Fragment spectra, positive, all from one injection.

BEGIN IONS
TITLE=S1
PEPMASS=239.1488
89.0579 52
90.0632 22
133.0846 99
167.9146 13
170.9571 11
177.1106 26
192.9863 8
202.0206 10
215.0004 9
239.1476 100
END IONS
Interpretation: The ion is C10H23O6+. This scan alone may not settle the call. Observed at 1.7 min.

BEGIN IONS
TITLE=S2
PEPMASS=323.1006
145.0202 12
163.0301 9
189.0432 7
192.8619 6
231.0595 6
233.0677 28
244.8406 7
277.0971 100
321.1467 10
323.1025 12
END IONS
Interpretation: Reads as metal adduct ion. Observed at 1.8 min.

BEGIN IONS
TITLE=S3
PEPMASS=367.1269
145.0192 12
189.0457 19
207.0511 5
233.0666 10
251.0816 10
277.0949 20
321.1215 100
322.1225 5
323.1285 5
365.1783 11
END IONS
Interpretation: C20H19N2O5+; most likely C20H18N2O5 as [M+H]+. No structure assigned. This scan alone may not settle the call. Observed at 2.1 min.
Peak formulas, by exact mass: 233.0666: C12H11NO4+•; 251.0816: C15H11N2O2+; 277.0949: C17H13N2O2+ loss of C3H6O3; 321.1215: C19H17N2O3+ loss of CH2O2

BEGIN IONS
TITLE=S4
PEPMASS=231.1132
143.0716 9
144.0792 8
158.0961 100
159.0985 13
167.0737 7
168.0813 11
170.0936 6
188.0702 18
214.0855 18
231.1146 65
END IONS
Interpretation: Mass differences fit NH3 to 214.0855. Ranked ion formulas (unconfirmed): C13H15N2O2+ (score 0.93, explains 54%). The first would be C13H14N2O2 as [M+H]+. Under C13H15N2O2+: fragments: 214.0855 C13H12NO2+, 188.0702 C11H10NO2+, 168.0813 C12H10N+, 158.0961 C11H12N+. Observed at 2.2 min.

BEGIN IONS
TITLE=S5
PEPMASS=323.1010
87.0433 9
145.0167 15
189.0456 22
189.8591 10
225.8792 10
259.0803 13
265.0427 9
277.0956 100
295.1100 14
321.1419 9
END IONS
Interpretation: Best ion formula, uncertain: C18H15N2O4+. This scan alone may not settle the call. Observed at 1.7 min.
Peak formulas, by exact mass: 87.0433: C4H7O2+; 277.0956: C17H13N2O2+ loss of CH2O2

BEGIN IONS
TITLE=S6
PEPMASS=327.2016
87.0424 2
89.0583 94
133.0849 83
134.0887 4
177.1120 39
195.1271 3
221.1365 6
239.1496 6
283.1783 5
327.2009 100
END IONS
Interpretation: Best ion formula, uncertain: C14H31O8+. This scan alone may not settle the call. Observed at 2.3 min.
Peak formulas, by exact mass: 133.0849: C6H13O3+; 177.1120: C8H17O4+; 221.1365: C10H21O5+; 239.1496: C10H23O6+ loss of C4H8O2; 327.2009: C14H31O8+ precursor

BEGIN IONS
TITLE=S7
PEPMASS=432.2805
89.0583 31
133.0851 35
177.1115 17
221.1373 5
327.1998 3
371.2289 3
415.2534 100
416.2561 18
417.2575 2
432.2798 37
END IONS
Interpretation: [M+NH4]+ of C18H38O10, probably Nonaethylene glycol, OCCOCCOCCOCCOCCOCCOCCOCCOCCO. Observed at 2.6 min.
Peak formulas, by exact mass: 133.0851: C6H13O3+ from *CCOCCOCCO; 177.1115: C8H17O4+ from *CCOCCOCCOCCO; 221.1373: C10H21O5+ from *CCOCCOCCOCCOCCO; 415.2534: C18H39O10+ loss of NH3; 432.2798: C18H42NO10+ precursor
Chance of each structure for C18H38O10 [M+NH4]+: Nonaethylene glycol, OCCOCCOCCOCCOCCOCCOCCOCCOCCO (0.87); something else (0.13)

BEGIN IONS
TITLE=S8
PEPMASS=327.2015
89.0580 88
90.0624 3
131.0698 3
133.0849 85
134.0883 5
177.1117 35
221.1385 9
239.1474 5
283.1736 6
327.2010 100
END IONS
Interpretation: The ion is C14H31O8+. Likely class: Organooxygen compounds. Observed at 2.3 min.
Peak formulas, by exact mass: 133.0849: C6H13O3+; 177.1117: C8H17O4+; 221.1385: C10H21O5+; 239.1474: C10H23O6+ loss of C4H8O2; 283.1736: C12H27O7+ loss of C2H4O; 327.2010: C14H31O8+ precursor

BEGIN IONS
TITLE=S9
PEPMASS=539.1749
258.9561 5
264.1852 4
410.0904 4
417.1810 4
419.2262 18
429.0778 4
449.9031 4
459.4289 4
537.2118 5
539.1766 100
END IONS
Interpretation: No confident match or formula. Observed at 2.4 min.

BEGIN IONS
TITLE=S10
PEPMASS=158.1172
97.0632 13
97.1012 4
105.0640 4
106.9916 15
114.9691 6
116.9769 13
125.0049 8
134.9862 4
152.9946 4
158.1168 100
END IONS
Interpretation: The ion is C8H16NO2+. This scan alone may not settle the call. Observed at 2.3 min.

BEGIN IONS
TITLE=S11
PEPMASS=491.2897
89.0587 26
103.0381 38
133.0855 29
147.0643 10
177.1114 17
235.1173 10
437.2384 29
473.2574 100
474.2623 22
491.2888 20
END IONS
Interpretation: Best ion formula, uncertain: C28H44O5P+. The call may need more than this one scan. Observed at 2.7 min.

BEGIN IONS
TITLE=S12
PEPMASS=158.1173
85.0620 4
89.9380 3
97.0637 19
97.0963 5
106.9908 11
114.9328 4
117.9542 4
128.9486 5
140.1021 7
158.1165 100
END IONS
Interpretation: The ion is C8H16NO2+. This scan alone may not settle the call. Observed at 2.2 min.

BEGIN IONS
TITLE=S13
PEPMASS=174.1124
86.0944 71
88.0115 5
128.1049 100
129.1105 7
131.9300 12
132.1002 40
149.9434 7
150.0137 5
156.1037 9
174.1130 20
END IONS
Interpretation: The ion is C8H16NO3+. This scan alone may not settle the call. Observed at 2.4 min.

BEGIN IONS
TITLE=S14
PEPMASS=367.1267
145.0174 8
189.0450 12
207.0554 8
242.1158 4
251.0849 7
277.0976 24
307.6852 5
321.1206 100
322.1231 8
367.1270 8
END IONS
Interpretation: C20H19N2O5+; most likely C20H18N2O5 as [M+H]+. No structure assigned. This scan alone may not settle the call. Observed at 2.1 min.
Peak formulas, by exact mass: 207.0554: C13H7N2O+; 242.1158: C15H16NO2+; 277.0976: C17H13N2O2+ loss of C3H6O3; 321.1206: C19H17N2O3+ loss of CH2O2; 367.1270: C20H19N2O5+ precursor

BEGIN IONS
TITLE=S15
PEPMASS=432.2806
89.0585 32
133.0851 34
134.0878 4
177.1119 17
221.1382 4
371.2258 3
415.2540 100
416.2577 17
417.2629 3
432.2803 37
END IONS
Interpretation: [M+NH4]+ of C18H38O10, probably Nonaethylene glycol, OCCOCCOCCOCCOCCOCCOCCOCCOCCO. Observed at 2.6 min.
Peak formulas, by exact mass: 89.0585: C4H9O2+ from *CCOCCO; 133.0851: C6H13O3+ from *CCOCCOCCO; 177.1119: C8H17O4+ from *CCOCCOCCOCCO; 221.1382: C10H21O5+ from *CCOCCOCCOCCOCCO; 415.2540: C18H39O10+ loss of NH3; 432.2803: C18H42NO10+ precursor
Chance of each structure for C18H38O10 [M+NH4]+: Nonaethylene glycol, OCCOCCOCCOCCOCCOCCOCCOCCOCCO (0.87); something else (0.13)

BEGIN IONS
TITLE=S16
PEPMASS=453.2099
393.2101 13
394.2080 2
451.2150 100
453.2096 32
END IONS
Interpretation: The ion is C18H38KO10+. Another ion of the same compound would help confirm this. Some main peaks are unassigned, so the spectrum may be mixed. Observed at 2.6 min.

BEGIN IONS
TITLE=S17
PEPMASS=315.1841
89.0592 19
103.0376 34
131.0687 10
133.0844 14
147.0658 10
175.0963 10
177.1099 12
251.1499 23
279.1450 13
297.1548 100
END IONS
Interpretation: Probably not a sample metabolite as such: magnesium adduct ion, MgC15H31O3S+. Observed at 2.2 min.

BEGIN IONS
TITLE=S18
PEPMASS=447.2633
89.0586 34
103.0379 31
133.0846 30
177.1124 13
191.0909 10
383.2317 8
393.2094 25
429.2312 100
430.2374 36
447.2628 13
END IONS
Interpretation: Small ions: 103.0379 C4H7O3+, 89.0586 C4H9O2+. Possible markers: 89.0586 (polyethylene glycol unit). Observed at 2.6 min.

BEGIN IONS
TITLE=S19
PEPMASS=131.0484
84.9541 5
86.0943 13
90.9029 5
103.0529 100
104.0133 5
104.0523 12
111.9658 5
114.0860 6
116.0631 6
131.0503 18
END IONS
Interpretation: Best ion formula, uncertain: C9H7O+. This scan alone may not settle the call. Observed at 0.7 min.

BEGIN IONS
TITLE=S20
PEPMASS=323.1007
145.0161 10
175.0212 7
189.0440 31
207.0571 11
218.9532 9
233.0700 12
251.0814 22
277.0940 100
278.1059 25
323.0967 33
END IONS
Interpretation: Best ion formula, uncertain: C18H15N2O4+. This scan alone may not settle the call. Observed at 1.8 min.

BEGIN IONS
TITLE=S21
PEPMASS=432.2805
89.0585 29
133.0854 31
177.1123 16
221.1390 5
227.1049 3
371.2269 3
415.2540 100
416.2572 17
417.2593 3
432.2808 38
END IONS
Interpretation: [M+NH4]+ of C18H38O10, probably Nonaethylene glycol, OCCOCCOCCOCCOCCOCCOCCOCCOCCO. Likely class: Organooxygen compounds. Observed at 2.6 min.
Peak formulas, by exact mass: 89.0585: C4H9O2+ from *CCOCCO; 133.0854: C6H13O3+ from *CCOCCOCCO; 177.1123: C8H17O4+ from *CCOCCOCCOCCO; 221.1390: C10H21O5+ from *CCOCCOCCOCCOCCO; 415.2540: C18H39O10+ loss of NH3; 432.2808: C18H42NO10+ precursor
Chance of each structure for C18H38O10 [M+NH4]+: Nonaethylene glycol, OCCOCCOCCOCCOCCOCCOCCOCCOCCO (0.87); something else (0.13)

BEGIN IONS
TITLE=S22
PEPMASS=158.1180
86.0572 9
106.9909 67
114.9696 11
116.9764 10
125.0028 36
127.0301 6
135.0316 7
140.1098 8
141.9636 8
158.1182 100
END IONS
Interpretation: The ion is C8H16NO2+. This scan alone may not settle the call. Some main peaks are unassigned, so the spectrum may be mixed. Observed at 1.3 min.

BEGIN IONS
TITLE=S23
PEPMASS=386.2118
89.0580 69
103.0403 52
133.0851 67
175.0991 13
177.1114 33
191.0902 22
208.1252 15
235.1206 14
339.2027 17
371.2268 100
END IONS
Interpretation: Probably not a sample metabolite as such: magnesium adduct ion, MgC13H34N2O9+. Observed at 2.5 min.

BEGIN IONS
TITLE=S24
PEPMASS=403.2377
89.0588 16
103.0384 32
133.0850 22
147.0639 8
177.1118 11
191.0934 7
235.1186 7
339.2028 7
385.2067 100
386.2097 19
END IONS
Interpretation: Probably not a sample metabolite as such: magnesium adduct ion, MgC14H36N4O6Na+. Observed at 2.5 min.

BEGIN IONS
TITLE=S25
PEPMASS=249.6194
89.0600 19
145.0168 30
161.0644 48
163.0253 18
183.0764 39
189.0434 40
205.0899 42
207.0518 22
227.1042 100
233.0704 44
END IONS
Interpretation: Unknown. Observed at 2.7 min.

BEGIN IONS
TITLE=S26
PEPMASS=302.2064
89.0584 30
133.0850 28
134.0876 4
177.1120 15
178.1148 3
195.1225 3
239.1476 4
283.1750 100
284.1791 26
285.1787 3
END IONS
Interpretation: Probably not a sample metabolite as such: magnesium adduct ion, MgC16H31O2Na+. Observed at 2.1 min.

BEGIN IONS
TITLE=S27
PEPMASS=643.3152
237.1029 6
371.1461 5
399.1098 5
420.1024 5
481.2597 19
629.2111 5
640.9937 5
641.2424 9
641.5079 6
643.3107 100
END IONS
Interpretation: Best ion formula, uncertain: C26H52NaO16+. This scan alone may not settle the call. Observed at 2.6 min.

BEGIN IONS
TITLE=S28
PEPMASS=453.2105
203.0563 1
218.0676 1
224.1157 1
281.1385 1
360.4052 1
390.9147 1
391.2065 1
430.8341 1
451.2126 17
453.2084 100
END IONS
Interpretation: Best ion formula, uncertain: C18H38KO10+. Another ion of the same compound would help confirm this. Observed at 2.6 min.

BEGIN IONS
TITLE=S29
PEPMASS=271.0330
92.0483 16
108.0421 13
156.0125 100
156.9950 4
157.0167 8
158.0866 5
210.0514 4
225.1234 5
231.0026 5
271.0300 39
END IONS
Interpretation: The ion is C9H11N4O2S2+. This scan alone may not settle the call. Observed at 2.4 min.

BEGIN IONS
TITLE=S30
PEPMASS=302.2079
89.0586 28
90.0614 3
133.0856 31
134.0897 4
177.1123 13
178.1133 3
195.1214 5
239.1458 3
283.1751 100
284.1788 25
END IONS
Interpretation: Probably not a sample metabolite as such: magnesium adduct ion, MgC16H31O2Na+. Observed at 2.1 min.

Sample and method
Organism or sample type: Homo sapiens
Instrument: maXis
Study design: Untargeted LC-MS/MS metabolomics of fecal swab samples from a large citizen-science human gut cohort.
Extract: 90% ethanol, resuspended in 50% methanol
Material: feces
Clinical group: unhealthy (not otherwise specified)
Study: AmericanGut3K dataset
